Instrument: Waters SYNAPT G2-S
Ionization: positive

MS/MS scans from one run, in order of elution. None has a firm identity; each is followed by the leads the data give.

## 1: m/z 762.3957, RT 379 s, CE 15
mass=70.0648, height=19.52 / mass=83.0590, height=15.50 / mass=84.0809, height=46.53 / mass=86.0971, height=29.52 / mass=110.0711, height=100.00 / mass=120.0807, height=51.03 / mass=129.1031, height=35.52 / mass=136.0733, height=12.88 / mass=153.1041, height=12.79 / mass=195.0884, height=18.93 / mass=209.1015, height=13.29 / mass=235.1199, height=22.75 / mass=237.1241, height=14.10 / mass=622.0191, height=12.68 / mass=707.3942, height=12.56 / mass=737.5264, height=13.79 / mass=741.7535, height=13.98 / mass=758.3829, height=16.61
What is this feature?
No formula scored well. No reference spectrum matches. The spectrum may be mixed.

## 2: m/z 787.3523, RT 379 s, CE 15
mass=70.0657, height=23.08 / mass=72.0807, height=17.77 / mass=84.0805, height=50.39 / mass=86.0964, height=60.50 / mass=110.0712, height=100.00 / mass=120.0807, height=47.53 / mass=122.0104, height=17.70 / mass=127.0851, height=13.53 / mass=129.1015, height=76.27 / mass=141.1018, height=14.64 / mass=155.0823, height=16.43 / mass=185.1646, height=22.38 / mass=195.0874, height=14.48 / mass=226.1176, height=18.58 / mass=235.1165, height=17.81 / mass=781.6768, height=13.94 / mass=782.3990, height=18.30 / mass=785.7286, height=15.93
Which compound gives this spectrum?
No formula scored well. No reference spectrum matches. The spectrum may be mixed.

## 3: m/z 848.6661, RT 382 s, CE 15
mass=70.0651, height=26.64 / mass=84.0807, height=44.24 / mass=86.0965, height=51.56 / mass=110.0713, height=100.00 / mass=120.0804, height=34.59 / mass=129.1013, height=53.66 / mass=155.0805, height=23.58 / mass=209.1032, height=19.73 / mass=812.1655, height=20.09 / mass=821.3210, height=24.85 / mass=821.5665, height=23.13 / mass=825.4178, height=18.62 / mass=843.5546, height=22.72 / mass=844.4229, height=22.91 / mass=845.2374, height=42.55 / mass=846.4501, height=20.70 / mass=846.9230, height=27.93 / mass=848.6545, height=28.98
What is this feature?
No formula scored well. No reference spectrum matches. The spectrum may be mixed.

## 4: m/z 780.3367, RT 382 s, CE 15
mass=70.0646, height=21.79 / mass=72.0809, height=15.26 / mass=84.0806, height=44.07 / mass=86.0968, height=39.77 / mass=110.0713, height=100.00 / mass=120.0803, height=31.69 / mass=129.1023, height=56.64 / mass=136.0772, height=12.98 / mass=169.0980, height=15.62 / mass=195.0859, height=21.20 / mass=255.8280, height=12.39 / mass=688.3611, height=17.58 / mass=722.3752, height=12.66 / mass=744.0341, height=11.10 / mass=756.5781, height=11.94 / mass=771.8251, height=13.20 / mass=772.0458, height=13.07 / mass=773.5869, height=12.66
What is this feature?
No formula scored well. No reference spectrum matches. The spectrum may be mixed.

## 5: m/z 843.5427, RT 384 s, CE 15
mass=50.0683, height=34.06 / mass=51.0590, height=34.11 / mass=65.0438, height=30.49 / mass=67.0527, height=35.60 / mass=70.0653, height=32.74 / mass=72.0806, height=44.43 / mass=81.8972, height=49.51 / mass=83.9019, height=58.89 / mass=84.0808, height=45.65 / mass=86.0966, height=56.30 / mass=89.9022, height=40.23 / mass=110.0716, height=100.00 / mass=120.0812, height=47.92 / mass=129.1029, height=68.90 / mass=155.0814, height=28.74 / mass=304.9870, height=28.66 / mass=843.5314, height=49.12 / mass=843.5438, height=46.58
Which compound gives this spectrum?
No formula scored well. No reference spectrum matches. The spectrum may be mixed.

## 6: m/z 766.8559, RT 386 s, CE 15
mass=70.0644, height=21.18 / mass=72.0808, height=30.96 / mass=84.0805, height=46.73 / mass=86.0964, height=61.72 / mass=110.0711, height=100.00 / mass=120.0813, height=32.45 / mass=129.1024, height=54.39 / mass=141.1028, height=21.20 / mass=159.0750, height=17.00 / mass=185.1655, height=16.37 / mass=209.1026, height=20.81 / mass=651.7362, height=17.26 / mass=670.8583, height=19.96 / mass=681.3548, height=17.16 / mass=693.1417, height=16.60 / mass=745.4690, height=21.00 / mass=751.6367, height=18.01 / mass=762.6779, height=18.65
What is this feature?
No formula scored well. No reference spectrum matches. The spectrum may be mixed.

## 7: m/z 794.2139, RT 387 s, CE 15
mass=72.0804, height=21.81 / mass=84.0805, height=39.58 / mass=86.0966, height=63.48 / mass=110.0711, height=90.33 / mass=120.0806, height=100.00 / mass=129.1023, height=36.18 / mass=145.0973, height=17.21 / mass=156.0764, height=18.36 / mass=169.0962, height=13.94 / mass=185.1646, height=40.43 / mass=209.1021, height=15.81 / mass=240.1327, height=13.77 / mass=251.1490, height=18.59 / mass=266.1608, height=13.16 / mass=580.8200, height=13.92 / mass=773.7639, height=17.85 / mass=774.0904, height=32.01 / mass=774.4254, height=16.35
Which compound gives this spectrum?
No formula scored well. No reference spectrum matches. The spectrum may be mixed.

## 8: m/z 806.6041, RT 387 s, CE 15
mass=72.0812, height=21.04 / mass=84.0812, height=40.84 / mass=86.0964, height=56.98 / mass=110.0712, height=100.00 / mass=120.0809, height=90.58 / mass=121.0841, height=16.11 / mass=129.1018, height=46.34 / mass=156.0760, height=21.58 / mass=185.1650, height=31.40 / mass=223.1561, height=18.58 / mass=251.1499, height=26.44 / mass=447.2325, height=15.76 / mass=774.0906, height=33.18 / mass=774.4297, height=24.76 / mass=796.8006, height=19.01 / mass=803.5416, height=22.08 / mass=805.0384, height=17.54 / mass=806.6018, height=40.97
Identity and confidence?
No formula scored well. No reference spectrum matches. The spectrum may be mixed.

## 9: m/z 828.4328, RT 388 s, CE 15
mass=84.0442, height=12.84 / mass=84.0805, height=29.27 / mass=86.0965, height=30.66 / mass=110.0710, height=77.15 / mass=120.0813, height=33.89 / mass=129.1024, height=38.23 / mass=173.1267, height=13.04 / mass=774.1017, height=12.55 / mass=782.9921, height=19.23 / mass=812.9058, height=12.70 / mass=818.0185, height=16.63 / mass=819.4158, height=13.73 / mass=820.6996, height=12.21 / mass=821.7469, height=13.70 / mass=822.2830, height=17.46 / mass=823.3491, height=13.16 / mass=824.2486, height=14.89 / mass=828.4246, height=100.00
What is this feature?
No formula scored well. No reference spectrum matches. The spectrum may be mixed.

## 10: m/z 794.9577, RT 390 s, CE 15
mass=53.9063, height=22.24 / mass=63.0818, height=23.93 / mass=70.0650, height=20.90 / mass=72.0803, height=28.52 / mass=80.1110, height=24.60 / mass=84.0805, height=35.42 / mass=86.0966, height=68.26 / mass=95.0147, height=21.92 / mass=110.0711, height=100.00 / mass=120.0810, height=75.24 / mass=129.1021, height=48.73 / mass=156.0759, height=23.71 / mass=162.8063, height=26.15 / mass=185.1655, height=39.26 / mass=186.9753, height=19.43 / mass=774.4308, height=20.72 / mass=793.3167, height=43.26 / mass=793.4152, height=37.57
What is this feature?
No formula scored well. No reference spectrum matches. The spectrum may be mixed.

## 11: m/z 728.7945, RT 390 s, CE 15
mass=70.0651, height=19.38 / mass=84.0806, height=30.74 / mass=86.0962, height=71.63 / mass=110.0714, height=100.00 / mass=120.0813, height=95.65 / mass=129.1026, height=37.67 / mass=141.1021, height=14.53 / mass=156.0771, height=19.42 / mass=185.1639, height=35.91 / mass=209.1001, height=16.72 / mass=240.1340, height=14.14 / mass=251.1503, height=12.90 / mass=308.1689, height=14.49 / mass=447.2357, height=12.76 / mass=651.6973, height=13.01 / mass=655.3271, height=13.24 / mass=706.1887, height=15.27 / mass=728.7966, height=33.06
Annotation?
No formula scored well. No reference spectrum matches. The spectrum may be mixed.

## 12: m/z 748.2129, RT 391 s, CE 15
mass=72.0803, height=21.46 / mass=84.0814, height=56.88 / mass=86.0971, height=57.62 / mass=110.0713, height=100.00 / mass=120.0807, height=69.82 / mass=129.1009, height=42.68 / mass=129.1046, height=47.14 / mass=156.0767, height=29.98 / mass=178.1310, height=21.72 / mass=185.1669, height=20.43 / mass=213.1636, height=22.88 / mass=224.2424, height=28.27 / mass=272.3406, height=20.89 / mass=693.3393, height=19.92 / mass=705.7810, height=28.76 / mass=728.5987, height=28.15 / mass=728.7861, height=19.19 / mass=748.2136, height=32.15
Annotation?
No formula scored well. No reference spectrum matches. The spectrum may be mixed.

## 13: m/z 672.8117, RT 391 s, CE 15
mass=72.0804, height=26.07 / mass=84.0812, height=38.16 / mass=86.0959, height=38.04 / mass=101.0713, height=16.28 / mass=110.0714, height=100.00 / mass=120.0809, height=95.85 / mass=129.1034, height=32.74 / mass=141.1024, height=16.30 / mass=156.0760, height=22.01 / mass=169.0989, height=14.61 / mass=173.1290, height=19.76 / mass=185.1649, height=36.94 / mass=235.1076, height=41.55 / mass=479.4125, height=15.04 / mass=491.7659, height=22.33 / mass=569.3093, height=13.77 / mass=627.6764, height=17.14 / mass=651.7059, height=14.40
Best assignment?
No formula scored well. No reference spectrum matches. The spectrum may be mixed.

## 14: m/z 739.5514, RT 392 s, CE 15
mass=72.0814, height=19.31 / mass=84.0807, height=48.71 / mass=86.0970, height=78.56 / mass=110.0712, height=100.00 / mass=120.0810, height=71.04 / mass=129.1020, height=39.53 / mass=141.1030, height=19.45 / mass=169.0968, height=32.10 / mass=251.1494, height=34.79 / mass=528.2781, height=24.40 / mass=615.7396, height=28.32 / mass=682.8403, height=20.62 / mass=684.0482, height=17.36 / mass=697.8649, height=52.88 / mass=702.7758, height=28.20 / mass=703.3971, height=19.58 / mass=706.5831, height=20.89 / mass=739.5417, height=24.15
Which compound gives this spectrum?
No formula scored well. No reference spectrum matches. The spectrum may be mixed.

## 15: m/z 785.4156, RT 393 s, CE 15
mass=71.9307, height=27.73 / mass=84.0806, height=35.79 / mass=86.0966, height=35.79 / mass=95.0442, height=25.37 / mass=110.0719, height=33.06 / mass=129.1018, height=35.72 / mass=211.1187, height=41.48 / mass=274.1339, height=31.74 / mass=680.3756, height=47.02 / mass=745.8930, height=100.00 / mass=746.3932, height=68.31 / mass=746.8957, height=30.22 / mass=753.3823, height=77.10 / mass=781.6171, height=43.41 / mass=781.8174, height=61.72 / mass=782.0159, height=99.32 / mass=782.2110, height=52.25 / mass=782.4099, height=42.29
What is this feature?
No formula scored well. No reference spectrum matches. The spectrum may be mixed.

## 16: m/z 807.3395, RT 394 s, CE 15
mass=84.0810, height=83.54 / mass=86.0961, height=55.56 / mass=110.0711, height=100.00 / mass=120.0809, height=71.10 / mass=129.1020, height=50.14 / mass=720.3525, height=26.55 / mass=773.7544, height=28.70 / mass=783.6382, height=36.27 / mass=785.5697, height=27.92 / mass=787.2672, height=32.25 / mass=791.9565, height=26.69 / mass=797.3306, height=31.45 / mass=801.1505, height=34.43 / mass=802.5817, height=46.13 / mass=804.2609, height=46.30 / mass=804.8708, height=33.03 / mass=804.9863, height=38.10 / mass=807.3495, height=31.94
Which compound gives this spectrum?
No formula scored well. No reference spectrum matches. The spectrum may be mixed.

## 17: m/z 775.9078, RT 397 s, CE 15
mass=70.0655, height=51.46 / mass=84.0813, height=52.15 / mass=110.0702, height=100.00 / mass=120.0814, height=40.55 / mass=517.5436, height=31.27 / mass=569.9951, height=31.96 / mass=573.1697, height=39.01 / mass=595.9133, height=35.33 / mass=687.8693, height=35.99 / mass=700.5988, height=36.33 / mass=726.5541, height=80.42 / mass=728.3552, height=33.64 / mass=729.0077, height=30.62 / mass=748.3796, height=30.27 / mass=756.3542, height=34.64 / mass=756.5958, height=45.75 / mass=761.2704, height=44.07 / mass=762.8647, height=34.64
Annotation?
No formula scored well. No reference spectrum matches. The spectrum may be mixed.

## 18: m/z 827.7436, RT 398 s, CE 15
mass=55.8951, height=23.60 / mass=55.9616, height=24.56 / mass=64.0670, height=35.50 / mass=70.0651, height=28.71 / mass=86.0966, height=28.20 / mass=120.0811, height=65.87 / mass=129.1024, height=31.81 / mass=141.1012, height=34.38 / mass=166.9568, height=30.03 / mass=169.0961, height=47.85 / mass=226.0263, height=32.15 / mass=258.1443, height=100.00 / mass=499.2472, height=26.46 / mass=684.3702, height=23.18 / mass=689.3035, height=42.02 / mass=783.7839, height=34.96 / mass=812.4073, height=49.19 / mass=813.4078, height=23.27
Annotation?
No formula scored well. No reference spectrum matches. The spectrum may be mixed.

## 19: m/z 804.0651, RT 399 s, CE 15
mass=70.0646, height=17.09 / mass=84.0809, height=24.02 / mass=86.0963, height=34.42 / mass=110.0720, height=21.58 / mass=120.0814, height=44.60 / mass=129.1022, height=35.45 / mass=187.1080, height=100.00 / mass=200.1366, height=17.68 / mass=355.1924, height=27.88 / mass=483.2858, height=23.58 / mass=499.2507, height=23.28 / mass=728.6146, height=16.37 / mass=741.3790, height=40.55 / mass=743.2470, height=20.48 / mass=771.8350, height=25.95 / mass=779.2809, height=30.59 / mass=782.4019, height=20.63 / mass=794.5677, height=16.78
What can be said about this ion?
No formula scored well. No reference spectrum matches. The spectrum may be mixed.

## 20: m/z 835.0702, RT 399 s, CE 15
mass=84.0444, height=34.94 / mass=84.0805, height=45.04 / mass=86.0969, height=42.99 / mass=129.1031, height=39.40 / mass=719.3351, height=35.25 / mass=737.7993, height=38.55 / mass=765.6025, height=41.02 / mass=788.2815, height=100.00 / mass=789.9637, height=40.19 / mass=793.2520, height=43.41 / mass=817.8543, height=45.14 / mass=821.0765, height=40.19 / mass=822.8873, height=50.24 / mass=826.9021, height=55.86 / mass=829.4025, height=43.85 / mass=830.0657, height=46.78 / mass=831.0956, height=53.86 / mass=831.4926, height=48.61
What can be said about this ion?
No formula scored well. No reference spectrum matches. The spectrum may be mixed.

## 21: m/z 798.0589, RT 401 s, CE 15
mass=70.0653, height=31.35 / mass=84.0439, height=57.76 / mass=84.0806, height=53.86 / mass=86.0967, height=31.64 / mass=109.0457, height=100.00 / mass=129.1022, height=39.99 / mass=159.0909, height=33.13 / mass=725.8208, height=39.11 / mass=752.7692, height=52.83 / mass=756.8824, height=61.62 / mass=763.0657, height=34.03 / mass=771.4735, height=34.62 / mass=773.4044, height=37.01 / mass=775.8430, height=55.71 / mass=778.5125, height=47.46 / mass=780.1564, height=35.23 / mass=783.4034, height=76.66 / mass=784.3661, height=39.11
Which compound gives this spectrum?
No formula scored well. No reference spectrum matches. The spectrum may be mixed.

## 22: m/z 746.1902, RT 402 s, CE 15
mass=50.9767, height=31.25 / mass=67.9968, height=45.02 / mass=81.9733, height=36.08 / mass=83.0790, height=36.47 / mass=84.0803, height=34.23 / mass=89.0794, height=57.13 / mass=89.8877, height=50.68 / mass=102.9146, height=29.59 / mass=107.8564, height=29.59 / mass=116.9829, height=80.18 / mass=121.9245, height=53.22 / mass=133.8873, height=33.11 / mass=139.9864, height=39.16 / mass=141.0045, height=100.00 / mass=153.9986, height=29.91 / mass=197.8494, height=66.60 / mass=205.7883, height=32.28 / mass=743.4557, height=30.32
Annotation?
No formula scored well. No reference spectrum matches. The spectrum may be mixed.

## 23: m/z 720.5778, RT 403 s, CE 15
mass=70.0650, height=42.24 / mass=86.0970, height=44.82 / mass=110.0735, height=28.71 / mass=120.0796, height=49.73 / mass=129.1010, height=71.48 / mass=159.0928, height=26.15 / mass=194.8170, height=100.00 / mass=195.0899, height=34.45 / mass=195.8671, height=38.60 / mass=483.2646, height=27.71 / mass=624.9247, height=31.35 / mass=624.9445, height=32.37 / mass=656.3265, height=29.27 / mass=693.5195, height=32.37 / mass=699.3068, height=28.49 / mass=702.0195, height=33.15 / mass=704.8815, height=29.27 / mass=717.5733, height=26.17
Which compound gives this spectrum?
No formula scored well. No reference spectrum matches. The spectrum may be mixed.

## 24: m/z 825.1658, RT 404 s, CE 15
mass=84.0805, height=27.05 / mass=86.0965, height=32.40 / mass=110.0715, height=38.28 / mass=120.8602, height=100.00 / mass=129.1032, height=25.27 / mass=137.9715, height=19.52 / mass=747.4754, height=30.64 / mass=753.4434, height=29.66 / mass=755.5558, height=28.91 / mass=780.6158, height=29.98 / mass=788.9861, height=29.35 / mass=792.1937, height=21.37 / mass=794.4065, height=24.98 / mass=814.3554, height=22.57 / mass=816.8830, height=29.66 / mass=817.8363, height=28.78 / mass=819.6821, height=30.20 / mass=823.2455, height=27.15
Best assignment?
No formula scored well. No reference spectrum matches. The spectrum may be mixed.

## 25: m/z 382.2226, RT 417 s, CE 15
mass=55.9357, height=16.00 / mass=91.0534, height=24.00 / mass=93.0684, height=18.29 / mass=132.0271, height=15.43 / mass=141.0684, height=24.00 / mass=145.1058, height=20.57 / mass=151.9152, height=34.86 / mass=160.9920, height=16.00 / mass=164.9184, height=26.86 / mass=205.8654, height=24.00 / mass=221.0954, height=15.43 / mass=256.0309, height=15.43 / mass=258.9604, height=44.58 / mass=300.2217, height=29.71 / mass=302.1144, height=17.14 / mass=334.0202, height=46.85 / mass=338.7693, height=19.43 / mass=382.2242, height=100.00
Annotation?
No formula scored well. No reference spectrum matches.
